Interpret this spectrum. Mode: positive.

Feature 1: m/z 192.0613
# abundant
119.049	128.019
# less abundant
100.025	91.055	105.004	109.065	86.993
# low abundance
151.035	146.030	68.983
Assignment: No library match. No formula scored well. Small ions: 91.055 C7H7+. Possible markers: 91.055 (benzyl or tropylium). tR 755 s.

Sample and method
Organism or sample type: Arabidopsis thaliana
Instrument: Q Exactive
Treatment: wounding
Method: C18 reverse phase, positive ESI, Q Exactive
Setting: far-red enriched light
Extract: methanol-water (1:1)
Time: 3 h after wounding
Material: leaves
Genotype: wild type (Col)
Dataset: Athaliana WT mutant 0-6h positive mode
